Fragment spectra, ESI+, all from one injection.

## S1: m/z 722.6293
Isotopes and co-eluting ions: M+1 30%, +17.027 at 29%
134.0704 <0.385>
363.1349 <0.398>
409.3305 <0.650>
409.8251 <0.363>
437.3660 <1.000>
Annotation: Best ion formula, uncertain: C44H84NO6+. Observed at 1172 s. Collision energy 30.

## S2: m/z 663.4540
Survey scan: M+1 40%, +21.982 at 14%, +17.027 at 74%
98.9234 <0.045>
250.2533 <0.106>
439.2013 <0.297> = C26H32O4P+
495.2654 <1.000> = C30H40O4P+
496.2691 <0.098>
551.3282 <0.716> = C34H48O4P+
552.3354 <0.070>
607.3878 <0.260>
Annotation: Likely Tris(2,4-di-tert-butylphenyl)phosphate, CC(C)(C)c1ccc(OP(=O)(Oc2ccc(C(C)(C)C)cc2C(C)(C)C)Oc2ccc(C(C)(C)C)cc2C(C)(C)C)c(C(C)(C)C)c1 (C42H63O4P, [M+H]+). Class: Organic phosphoric acids and derivatives. Observed at 1171 s. Collision energy 30.
Chance of each structure for C42H63O4P [M+H]+: Tris(2,4-di-tert-butylphenyl)phosphate, CC(C)(C)c1ccc(OP(=O)(Oc2ccc(C(C)(C)C)cc2C(C)(C)C)Oc2ccc(C(C)(C)C)cc2C(C)(C)C)c(C(C)(C)C)c1 82%; none of these 18%

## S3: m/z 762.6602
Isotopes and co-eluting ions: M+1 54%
81.0699 <0.334> = C6H9+
83.0853 <0.206> = C6H11+
95.0854 <0.335> = C7H11+
97.1011 <0.176> = C7H13+
102.1274 <0.525>
109.1010 <0.244> = C8H13+
111.1173 <0.082> = C8H15+
121.1009 <0.201> = C9H13+
123.1165 <0.324> = C9H15+
124.1202 <0.125>
135.1169 <0.236> = C10H15+
137.1322 <0.084> = C10H17+
149.1327 <0.086> = C11H17+
209.1900 <0.136> = C14H25O+
237.2209 <0.091> = C16H29O+
263.2374 <0.091> = C18H31O+
465.3939 <0.256> = C29H53O4+
466.3988 <0.344>
477.3966 <0.311>
478.3965 <0.468>
491.4097 <0.196> = C31H55O4+
492.4125 <0.416>
505.4290 <0.088>
506.4252 <0.137>
519.4394 <0.487> = C33H59O4+
520.4440 <1.000>
587.5025 <0.165> = C38H67O4+
588.5073 <0.409>
Annotation: The ion is C47H88NO6+. Class: Glycerolipids. Observed at 1172 s. Collision energy 30.

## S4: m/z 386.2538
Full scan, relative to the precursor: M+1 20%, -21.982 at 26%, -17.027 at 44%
74.0961 <0.229> = C4H12N+
82.9247 <0.162>
88.1119 <1.000> = C5H14N+
97.0647 <0.209> = C6H9O+
109.0655 <0.149> = C7H9O+
114.1176 <0.163>
233.9585 <0.173>
280.9218 <0.174>
345.7673 <0.170>
Annotation: Best ion formula, uncertain: C20H36NO6+. This scan alone may not settle the call. Observed at 1171 s. Collision energy 30.

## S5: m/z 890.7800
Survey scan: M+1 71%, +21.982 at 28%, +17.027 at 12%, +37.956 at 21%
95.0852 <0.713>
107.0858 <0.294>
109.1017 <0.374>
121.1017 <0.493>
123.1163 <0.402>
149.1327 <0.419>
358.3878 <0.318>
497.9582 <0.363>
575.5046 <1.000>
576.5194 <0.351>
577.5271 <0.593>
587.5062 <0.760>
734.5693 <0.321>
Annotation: The ion is C55H104NO7+. This scan alone may not settle the call. Observed at 1170 s. Collision energy 30.

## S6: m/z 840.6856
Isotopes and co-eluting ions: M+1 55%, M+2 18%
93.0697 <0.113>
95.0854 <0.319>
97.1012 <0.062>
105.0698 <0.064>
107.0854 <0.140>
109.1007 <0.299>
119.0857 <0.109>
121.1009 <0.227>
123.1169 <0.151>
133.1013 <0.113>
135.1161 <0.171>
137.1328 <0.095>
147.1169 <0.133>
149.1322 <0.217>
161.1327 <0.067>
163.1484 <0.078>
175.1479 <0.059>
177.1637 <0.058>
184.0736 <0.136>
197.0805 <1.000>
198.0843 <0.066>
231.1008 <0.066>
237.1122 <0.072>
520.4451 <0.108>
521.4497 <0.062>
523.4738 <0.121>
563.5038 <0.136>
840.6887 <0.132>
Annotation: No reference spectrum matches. No formula scored well. Fragments with one fitting formula: 161.1327 C12H17+, 149.1322 C11H17+, 147.1169 C11H15+, 133.1013 C10H13+, 123.1169 C9H15+, 121.1009 C9H13+, 119.0857 C9H11+, 109.1007 C8H13+, 107.0854 C8H11+, 105.0698 C8H9+, 97.1012 C7H13+, 95.0854 C7H11+, 93.0697 C7H9+. Observed at 1171 s. Collision energy 30.

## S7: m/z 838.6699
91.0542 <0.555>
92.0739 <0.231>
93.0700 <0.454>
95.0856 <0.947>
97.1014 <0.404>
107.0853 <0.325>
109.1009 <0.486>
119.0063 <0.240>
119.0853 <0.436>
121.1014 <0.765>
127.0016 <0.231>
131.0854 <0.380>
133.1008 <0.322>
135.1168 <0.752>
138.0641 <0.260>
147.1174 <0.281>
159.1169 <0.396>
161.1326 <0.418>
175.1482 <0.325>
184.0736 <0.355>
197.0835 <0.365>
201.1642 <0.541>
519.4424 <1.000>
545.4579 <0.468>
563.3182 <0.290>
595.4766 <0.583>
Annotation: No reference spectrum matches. No formula scored well. Fragments with one fitting formula: 161.1326 C12H17+, 159.1169 C12H15+, 135.1168 C10H15+, 133.1008 C10H13+, 131.0854 C10H11+, 121.1014 C9H13+, 119.0853 C9H11+, 109.1009 C8H13+, 107.0853 C8H11+, 97.1014 C7H13+, 95.0856 C7H11+, 93.0700 C7H9+, 91.0542 C7H7+. Often a marker: 91.0542 (benzyl or tropylium); isomers are possible. The spectrum may be mixed. Observed at 1172 s. Collision energy 30.

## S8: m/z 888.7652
93.0699 <0.333> = C7H9+
95.0857 <0.684> = C7H11+
97.0643 <0.250> = C6H9O+
105.0697 <0.481> = C8H9+
106.1397 <0.163>
107.0857 <0.240> = C8H11+
109.1013 <0.483> = C8H13+
117.0701 <0.383> = C9H9+
119.0854 <0.463> = C9H11+
121.1011 <0.469> = C9H13+
129.0704 <0.193> = C10H9+
131.0856 <0.553> = C10H11+
133.1004 <0.223> = C10H13+
135.1169 <0.265> = C10H15+
149.1327 <0.289> = C11H17+
161.1333 <0.365>
171.1168 <0.208> = C13H15+
184.0723 <0.236> = C9H12O4+•
201.1644 <0.252> = C15H21+
267.0205 <0.198>
267.2120 <0.232>
279.2306 <0.206> = C18H31O2+
299.2584 <0.244> = C18H35O3+
387.6686 <0.196>
568.4515 <0.183>
569.4568 <0.502>
575.5045 <1.000>
589.4995 <0.185>
Annotation: Best ion formula, uncertain: C55H102NO7+. Class: Glycerolipids. This scan alone may not settle the call. The spectrum may be mixed. Observed at 1170 s. Collision energy 30.

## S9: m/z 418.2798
60.0813 <0.222> = C3H10N+
67.0409 <0.196>
87.0444 <0.227> = C4H7O2+
88.1117 <1.000> = C5H14N+
102.1275 <0.350> = C6H16N+
200.1215 <0.199>
212.9366 <0.210>
Annotation: Best ion formula, uncertain: C21H40NO7+. The spectrum may be mixed. Observed at 1170 s. Collision energy 30.

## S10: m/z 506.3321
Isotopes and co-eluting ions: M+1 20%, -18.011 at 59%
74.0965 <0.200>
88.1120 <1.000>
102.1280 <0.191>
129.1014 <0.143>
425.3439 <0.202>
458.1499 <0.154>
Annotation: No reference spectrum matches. Ranked ion formulas (unconfirmed): C25H48NO9+ (score 0.50, explains 61%). Fragments with one fitting formula: 102.1280 C6H16N+, 88.1120 C5H14N+, 74.0965 C4H12N+. Observed at 1171 s. Collision energy 30.

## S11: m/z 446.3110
54.0821 <0.116>
88.1120 <1.000> = C5H14N+
102.1276 <0.256> = C6H16N+
271.8734 <0.142>
317.7749 <0.125>
Annotation: Best ion formula, uncertain: C23H44NO7+. This scan alone may not settle the call. The spectrum may be mixed. Observed at 1172 s. Collision energy 30.

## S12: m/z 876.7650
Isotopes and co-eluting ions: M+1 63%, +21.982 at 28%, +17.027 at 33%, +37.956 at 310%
93.0698 <0.556> = C7H9+
95.0856 <0.667> = C7H11+
97.1004 <0.252> = C7H13+
105.0698 <0.337> = C8H9+
107.0852 <0.309> = C8H11+
109.1013 <0.568> = C8H13+
111.1162 <0.330> = C8H15+
119.0861 <0.431> = C9H11+
121.1015 <0.322> = C9H13+
123.1169 <0.396> = C9H15+
131.0857 <0.312> = C10H11+
133.1014 <0.290> = C10H13+
135.1168 <0.306> = C10H15+
159.1164 <0.266> = C12H15+
163.1485 <0.328> = C12H19+
173.1330 <0.335> = C13H17+
184.0738 <0.289>
201.1626 <0.350> = C15H21+
225.9829 <0.245>
557.4615 <0.665>
561.4927 <0.293>
563.5059 <1.000>
575.4993 <0.266>
577.4910 <0.472>
583.4730 <0.496>
589.5142 <0.254>
617.5167 <0.380>
821.0019 <0.257>
Annotation: The ion is C54H102NO7+. Class: Glycerolipids. Observed at 1170 s. Collision energy 30.

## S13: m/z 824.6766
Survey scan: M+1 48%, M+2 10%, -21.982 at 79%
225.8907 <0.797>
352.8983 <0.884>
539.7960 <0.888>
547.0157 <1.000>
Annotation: Best ion formula, uncertain: C52H90NO6+. This scan alone may not settle the call. Much of the strong signal is not assigned to this ion. Observed at 1170 s. Collision energy 30.

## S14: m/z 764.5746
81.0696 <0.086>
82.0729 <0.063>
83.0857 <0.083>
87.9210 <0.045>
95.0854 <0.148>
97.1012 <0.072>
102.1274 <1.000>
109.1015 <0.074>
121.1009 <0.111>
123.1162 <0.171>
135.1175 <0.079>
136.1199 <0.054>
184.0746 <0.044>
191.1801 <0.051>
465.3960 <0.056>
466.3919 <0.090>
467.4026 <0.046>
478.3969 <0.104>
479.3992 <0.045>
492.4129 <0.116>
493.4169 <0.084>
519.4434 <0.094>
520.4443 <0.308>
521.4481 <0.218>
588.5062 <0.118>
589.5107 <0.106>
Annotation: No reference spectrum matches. No formula scored well. Fragments with one fitting formula: 123.1162 C9H15+, 121.1009 C9H13+, 109.1015 C8H13+, 102.1274 C6H16N+, 97.1012 C7H13+, 95.0854 C7H11+, 83.0857 C6H11+, 81.0696 C6H9+. The spectrum may be mixed. Observed at 1171 s. Collision energy 30.

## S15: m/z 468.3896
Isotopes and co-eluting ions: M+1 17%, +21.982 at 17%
61.9814 <0.242>
88.1122 <0.502>
89.0597 <1.000>
118.9994 <0.219>
133.0864 <0.649>
174.1159 <0.257>
177.1118 <0.250>
283.1754 <0.701> = C12H27O7+
Annotation: Best ion formula, uncertain: C24H54NO7+. Class: Organooxygen compounds. Observed at 1171 s. Collision energy 30.

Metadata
MS platform: Thermo Orbitrap ID-X Tribrid
Study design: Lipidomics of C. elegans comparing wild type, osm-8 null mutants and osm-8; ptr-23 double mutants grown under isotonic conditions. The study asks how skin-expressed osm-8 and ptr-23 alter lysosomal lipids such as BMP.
Method: positive mode lipidomics, C18
Run type: pooled QC
This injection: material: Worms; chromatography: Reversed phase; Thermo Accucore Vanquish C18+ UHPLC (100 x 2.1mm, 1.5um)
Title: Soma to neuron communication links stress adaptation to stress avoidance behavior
